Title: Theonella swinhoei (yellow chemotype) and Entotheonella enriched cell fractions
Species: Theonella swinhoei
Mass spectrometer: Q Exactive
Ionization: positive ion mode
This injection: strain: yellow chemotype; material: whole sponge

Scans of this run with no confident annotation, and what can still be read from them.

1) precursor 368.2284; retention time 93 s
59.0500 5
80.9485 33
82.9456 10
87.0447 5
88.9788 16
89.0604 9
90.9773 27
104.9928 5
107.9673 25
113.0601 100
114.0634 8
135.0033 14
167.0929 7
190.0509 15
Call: Low-mass fragments fit 113.0601 C6H9O2+, 89.0604 C4H9O2+.

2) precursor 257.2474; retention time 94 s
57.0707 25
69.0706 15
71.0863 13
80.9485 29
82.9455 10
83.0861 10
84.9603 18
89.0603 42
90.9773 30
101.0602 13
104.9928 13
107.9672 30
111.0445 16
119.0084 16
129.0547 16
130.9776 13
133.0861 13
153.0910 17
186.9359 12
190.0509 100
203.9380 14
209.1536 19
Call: Low-mass fragments fit 101.0602 C5H9O2+, 89.0603 C4H9O2+, 83.0861 C6H11+, 71.0863 C5H11+, 69.0706 C5H9+. Often a marker: 89.0603 (polyethylene glycol unit); isomers are possible.

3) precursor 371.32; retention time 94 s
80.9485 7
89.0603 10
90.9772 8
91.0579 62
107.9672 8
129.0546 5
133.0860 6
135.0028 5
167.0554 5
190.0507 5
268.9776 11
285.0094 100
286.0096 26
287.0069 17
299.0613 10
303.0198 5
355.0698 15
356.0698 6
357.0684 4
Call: Reads as siloxane background ion. (p = 0.95)

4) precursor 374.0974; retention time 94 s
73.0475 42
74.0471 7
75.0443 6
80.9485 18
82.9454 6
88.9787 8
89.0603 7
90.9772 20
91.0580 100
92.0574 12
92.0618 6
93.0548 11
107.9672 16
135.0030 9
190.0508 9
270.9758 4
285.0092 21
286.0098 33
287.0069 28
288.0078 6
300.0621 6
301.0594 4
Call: Low-mass fragments fit 93.0548 C3H9O3+, 89.0603 C4H9O2+, 75.0443 C3H7O2+.

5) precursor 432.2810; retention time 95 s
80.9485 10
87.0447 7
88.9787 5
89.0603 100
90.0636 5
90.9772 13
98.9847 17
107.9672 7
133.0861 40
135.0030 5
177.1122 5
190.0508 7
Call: Low-mass fragments fit 89.0603 C4H9O2+, 87.0447 C4H7O2+. Often a marker: 89.0603 (polyethylene glycol unit); isomers are possible.

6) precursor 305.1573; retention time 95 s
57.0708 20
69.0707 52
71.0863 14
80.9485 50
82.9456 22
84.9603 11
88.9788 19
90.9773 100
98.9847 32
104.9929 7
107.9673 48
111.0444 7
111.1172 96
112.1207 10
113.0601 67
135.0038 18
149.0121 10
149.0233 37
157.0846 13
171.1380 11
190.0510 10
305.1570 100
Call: Low-mass fragments fit 113.0601 C6H9O2+, 111.1172 C8H15+, 111.0444 C6H7O2+, 71.0863 C5H11+, 69.0707 C5H9+.

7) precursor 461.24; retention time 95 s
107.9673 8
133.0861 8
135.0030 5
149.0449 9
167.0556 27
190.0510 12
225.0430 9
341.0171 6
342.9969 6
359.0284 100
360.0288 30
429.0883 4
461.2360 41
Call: Reads as siloxane background ion. (p = 0.95)

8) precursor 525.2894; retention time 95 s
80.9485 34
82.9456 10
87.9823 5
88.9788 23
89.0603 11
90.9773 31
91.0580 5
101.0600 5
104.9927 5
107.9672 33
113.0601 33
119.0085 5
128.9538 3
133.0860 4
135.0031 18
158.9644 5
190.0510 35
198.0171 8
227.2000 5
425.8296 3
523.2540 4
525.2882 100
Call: Low-mass fragments fit 113.0601 C6H9O2+, 101.0600 C5H9O2+, 89.0603 C4H9O2+. Often a marker: 89.0603 (polyethylene glycol unit); isomers are possible.

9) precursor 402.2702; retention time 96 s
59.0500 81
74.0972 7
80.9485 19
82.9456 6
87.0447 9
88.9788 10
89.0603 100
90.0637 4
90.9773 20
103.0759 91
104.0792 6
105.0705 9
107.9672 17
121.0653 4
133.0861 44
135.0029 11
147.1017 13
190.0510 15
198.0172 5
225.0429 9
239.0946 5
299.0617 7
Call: Low-mass fragments fit 105.0705 C8H9+, 103.0759 C5H11O2+, 89.0603 C4H9O2+, 87.0447 C4H7O2+, 74.0972 C4H12N+. Often a marker: 89.0603 (polyethylene glycol unit); isomers are possible.

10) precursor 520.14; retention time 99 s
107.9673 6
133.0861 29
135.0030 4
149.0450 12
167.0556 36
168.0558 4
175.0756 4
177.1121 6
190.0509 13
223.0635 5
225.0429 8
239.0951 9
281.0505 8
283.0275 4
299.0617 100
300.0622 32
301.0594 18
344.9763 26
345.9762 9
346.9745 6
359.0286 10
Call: Reads as siloxane background ion. (p = 0.95)

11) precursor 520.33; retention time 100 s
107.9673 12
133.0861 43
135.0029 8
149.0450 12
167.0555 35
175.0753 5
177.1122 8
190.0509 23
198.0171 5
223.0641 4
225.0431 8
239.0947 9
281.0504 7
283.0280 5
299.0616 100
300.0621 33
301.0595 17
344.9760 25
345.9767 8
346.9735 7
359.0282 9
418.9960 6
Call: Reads as siloxane background ion. (p = 0.95)

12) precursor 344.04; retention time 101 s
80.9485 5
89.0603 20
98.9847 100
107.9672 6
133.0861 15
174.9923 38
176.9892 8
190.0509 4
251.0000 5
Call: Low-mass fragments fit 89.0603 C4H9O2+. Often a marker: 89.0603 (polyethylene glycol unit); isomers are possible.

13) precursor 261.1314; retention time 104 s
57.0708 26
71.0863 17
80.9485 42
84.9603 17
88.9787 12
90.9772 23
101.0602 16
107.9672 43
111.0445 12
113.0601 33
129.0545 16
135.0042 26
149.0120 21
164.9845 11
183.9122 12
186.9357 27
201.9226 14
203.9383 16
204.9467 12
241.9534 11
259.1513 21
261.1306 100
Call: Low-mass fragments fit 71.0863 C5H11+.

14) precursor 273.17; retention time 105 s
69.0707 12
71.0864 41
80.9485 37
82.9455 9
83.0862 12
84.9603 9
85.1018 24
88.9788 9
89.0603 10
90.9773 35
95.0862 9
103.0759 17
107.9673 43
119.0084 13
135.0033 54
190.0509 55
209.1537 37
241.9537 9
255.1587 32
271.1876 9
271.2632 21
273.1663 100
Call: Low-mass fragments fit 103.0759 C5H11O2+, 95.0862 C7H11+, 89.0603 C4H9O2+, 85.1018 C6H13+, 83.0862 C6H11+, 71.0864 C5H11+, 69.0707 C5H9+. Often a marker: 89.0603 (polyethylene glycol unit); isomers are possible.

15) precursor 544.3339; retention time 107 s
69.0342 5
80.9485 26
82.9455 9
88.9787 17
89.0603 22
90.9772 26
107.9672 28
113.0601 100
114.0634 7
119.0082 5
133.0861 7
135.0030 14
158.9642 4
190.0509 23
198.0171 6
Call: Low-mass fragments fit 113.0601 C6H9O2+, 89.0603 C4H9O2+. Often a marker: 89.0603 (polyethylene glycol unit); isomers are possible.

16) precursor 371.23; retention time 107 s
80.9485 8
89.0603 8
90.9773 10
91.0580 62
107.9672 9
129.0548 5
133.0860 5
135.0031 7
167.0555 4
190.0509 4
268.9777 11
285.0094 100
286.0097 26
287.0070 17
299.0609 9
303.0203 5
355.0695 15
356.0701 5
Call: Reads as siloxane background ion. (p = 0.95)

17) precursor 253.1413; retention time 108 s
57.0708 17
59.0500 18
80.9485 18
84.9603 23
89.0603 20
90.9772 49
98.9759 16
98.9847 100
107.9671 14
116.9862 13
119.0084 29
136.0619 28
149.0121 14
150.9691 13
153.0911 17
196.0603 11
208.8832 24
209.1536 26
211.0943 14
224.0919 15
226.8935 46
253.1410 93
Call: Low-mass fragments fit 89.0603 C4H9O2+, 59.0500 C3H7O+. Often a marker: 89.0603 (polyethylene glycol unit); isomers are possible.

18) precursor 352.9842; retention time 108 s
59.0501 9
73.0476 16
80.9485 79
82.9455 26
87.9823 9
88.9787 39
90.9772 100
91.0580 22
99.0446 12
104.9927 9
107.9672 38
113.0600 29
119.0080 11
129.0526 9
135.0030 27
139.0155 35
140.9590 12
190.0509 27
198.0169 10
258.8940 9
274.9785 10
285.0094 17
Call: Low-mass fragments fit 113.0600 C6H9O2+, 99.0446 C5H7O2+.

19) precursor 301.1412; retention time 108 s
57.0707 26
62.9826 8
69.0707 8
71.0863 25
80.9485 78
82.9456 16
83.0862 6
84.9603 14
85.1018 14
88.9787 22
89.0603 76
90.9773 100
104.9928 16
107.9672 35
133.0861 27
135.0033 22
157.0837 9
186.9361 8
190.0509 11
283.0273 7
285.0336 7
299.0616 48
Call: Low-mass fragments fit 89.0603 C4H9O2+, 85.1018 C6H13+, 83.0862 C6H11+, 71.0863 C5H11+, 69.0707 C5H9+. Often a marker: 89.0603 (polyethylene glycol unit); isomers are possible.

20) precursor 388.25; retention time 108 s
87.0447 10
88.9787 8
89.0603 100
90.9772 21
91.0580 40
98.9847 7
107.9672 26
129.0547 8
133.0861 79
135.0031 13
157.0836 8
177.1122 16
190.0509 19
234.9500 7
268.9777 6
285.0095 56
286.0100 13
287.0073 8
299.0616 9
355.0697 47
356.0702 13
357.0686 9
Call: Reads as magnesium adduct ion (MgC14H37N4O5Na+). (p = 0.85)

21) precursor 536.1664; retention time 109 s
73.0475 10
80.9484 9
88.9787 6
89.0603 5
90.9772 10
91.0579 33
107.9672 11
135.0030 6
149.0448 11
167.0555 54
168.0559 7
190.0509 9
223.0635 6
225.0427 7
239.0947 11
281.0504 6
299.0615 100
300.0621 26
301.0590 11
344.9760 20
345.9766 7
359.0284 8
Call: Reads as siloxane background ion. (p = 0.95)

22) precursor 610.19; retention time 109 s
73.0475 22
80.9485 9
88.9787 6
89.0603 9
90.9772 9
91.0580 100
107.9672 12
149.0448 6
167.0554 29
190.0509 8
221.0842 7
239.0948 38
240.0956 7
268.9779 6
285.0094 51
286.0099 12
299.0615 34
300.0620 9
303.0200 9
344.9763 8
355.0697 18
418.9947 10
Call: Reads as siloxane background ion. (p = 0.95)
